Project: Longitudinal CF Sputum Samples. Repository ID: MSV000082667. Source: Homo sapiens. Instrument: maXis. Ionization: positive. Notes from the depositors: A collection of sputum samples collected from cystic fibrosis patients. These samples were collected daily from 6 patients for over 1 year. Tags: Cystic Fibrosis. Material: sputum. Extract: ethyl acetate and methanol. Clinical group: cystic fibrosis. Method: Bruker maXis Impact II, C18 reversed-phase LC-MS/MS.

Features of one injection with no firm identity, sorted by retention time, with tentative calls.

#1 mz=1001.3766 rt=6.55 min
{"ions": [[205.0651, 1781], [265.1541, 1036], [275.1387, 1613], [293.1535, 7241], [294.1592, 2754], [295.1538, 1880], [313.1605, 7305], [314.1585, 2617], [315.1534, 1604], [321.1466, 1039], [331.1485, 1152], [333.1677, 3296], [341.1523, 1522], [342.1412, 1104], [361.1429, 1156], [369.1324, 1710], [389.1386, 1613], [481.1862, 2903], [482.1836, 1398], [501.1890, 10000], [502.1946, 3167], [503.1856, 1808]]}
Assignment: Best ion formula, uncertain: C50H63F6O10S2+.

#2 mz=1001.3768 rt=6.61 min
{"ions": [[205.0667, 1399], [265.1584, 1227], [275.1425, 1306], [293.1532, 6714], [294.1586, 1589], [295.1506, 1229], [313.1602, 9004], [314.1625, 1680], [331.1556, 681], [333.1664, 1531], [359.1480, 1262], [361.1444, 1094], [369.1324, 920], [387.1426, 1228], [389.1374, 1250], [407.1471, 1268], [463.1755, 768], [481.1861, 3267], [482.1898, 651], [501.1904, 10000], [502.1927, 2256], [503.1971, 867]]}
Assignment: Best ion formula, uncertain: C50H63F6O10S2+.

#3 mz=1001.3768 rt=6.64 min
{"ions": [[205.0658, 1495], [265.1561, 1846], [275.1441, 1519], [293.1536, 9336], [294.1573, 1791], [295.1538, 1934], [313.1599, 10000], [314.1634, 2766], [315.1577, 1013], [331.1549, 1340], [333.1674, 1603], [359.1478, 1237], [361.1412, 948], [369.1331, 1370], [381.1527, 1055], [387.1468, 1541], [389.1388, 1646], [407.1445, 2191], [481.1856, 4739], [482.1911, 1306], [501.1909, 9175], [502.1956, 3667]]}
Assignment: Best ion formula, uncertain: C50H63F6O10S2+.

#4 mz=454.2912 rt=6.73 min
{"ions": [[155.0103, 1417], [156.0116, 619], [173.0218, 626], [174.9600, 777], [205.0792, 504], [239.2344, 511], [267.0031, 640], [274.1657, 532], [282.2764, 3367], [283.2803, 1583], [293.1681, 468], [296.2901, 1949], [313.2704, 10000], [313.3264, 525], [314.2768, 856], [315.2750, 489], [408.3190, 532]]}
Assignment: Composition C21H45NO7P+; not identified further. A better scan would help confirm this.

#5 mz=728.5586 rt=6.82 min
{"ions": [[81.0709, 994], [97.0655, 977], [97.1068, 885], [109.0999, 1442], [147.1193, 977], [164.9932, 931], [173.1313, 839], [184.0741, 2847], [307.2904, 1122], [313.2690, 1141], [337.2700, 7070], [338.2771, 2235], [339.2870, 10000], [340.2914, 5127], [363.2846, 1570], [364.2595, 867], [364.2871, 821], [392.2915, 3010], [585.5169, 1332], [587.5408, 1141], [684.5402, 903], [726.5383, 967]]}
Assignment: Neutral losses: C2H8NO4P to 587.5408. Best ion formula, uncertain: C41H79NO7P+.

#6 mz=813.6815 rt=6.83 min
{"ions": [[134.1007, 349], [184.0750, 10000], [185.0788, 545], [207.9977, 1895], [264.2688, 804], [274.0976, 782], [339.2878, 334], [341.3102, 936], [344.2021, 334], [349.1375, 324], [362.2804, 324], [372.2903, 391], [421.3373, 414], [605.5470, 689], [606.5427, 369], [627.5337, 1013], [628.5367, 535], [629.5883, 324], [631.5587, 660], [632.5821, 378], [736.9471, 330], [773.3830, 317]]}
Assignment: Probably PE-Cer 45:2;O2, C47H93N2O6P, as [M+H]+.

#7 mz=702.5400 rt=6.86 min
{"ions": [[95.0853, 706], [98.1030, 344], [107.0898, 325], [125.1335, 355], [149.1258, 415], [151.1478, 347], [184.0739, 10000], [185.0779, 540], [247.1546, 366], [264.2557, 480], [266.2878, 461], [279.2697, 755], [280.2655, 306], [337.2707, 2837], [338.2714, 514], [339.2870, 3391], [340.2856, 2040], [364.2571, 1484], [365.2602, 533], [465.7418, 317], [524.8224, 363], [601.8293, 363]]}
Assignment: Composition C39H77NO7P+; not identified further. A better scan would help confirm this.

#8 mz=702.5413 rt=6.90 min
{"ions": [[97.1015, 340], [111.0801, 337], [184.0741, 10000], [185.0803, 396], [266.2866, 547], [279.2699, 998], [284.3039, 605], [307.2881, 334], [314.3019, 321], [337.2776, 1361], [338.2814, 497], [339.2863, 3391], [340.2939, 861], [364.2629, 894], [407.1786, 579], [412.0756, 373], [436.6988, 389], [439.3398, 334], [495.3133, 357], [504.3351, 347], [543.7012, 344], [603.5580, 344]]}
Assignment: Composition C39H77NO7P+; not identified further. A better scan would help confirm this.

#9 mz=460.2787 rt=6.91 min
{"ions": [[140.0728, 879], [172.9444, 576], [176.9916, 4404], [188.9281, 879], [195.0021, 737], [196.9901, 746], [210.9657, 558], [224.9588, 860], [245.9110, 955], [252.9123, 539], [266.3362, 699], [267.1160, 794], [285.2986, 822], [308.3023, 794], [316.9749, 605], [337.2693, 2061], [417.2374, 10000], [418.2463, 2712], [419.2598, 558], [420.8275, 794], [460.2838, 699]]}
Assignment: C21H44NNaO6P+; most likely C21H44NO6P as [M+Na]+. No structure assigned. Likely class: Glycerophospholipids.

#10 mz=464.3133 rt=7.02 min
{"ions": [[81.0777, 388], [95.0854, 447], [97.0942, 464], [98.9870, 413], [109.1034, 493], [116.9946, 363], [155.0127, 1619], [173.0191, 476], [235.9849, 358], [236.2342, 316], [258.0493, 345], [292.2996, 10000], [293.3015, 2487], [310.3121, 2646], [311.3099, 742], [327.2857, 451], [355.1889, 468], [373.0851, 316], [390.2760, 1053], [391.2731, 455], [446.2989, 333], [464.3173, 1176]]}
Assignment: Composition C23H47NO6P+; not identified further. A better scan would help confirm this.

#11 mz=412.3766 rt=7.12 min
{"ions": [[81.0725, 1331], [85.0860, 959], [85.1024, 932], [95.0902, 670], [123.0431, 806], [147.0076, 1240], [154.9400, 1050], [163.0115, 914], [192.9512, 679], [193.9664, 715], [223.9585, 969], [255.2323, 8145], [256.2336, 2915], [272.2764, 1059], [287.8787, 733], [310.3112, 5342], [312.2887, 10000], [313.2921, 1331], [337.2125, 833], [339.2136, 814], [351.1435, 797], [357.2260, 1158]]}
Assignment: Best ion formula, uncertain: C25H50NO3+.

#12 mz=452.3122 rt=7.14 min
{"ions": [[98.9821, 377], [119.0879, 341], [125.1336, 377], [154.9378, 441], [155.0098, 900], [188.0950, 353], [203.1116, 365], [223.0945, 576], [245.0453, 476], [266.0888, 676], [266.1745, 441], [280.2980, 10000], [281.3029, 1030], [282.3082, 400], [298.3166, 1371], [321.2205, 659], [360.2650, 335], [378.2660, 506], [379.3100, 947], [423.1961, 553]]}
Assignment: Best ion formula, uncertain: C22H47NO6P+. A better scan would help confirm this.

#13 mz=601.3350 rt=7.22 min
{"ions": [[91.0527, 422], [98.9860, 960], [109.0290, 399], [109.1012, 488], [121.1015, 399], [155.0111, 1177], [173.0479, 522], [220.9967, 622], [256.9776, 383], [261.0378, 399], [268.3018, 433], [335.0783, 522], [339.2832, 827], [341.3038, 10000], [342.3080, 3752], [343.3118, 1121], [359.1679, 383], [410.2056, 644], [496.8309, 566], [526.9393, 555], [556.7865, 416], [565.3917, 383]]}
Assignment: Probably LPI 18:0, C27H53O12P, as [M+H]+. A better scan would help confirm this.

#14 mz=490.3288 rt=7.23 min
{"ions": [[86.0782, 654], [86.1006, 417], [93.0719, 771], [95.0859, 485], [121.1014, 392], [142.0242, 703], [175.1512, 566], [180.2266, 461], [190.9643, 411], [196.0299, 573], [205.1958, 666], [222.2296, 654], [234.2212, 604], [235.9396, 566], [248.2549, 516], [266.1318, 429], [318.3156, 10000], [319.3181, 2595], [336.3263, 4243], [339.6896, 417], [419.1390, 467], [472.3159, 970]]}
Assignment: Probably LPE O-20:3, C25H48NO6P, as [M+H]+.

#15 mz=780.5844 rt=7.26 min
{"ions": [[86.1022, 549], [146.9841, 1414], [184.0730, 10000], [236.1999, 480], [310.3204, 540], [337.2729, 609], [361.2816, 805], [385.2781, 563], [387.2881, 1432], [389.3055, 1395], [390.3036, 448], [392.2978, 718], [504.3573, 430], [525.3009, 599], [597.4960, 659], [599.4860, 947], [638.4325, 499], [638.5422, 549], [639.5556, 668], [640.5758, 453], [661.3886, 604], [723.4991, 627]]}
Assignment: Best ion formula, uncertain: C45H83NO7P+.

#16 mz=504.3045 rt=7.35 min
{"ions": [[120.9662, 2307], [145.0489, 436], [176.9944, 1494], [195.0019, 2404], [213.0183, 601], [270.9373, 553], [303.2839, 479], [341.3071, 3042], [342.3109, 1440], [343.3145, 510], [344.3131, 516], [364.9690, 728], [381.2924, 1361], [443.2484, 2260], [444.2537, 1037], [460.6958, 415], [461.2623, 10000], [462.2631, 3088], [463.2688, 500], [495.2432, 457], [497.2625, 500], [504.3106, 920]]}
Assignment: Composition C23H48NNaO7P+; not identified further. A better scan would help confirm this.

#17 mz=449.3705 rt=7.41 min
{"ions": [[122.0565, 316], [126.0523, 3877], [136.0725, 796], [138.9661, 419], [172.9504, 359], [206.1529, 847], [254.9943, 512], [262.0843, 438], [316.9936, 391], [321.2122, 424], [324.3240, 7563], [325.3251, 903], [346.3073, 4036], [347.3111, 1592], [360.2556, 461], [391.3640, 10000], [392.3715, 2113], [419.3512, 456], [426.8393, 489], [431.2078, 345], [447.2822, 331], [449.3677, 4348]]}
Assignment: [M+Na]+ of C25H50N2O3; a weak lead is carboxymethyl-dimethyl-[3-(octadecanoylamino)propyl]azanium, CCCCCCCCCCCCCCCCCC(=O)NCCC[N+](C)(C)CC(=O)[O-] or something close to it. A better scan would help confirm this.
Structure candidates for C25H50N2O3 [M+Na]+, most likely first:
carboxymethyl-dimethyl-[3-(octadecanoylamino)propyl]azanium, CCCCCCCCCCCCCCCCCC(=O)NCCC[N+](C)(C)CC(=O)[O-] (0.50)
CC(C)CCCCCCCCCCCCCCC(=O)NCCC[N+](C)(C)CC(=O)[O-] (0.04)
other (0.46)

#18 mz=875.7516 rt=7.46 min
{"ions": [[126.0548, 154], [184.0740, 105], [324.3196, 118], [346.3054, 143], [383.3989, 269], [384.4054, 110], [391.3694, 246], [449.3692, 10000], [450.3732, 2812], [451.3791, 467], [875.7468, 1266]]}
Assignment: Best ion formula, uncertain: C50H100N4NaO6+. Another ion of the same compound would help confirm this.

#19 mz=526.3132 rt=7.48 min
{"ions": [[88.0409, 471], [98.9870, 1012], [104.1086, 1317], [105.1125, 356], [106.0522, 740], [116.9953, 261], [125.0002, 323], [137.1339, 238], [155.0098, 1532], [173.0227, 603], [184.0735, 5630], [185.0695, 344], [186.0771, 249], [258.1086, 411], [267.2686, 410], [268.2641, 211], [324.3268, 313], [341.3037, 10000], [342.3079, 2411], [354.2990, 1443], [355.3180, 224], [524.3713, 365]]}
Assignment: A weak lead: LPS 18:0, C24H48NO9P, [M+H]+.

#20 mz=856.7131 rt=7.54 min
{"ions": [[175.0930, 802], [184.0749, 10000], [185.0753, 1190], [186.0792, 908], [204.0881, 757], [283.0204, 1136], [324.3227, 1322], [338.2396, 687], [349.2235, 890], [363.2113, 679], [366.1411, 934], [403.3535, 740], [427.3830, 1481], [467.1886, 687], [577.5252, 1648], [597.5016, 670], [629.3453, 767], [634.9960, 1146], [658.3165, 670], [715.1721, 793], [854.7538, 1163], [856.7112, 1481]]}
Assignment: C50H99NO7P+; most likely C50H98NO7P as [M+H]+. No structure assigned.

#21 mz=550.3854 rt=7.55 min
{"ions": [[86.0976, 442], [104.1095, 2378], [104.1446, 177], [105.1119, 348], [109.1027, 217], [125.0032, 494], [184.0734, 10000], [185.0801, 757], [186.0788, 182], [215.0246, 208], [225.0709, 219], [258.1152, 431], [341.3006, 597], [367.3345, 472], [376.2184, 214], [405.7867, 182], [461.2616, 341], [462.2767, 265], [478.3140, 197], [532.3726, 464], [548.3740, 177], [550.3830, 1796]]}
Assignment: Probably LPC 20:1, C28H56NO7P, as [M+H]+.

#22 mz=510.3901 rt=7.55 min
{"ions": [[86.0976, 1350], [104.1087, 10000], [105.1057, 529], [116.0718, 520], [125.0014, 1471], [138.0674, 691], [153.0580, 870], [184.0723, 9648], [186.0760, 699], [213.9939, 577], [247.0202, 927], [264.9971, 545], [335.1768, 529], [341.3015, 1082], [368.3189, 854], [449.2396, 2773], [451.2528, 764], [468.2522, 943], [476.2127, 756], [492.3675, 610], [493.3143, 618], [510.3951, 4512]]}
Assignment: Composition C26H57NO6P+; not identified further. A better scan would help confirm this.
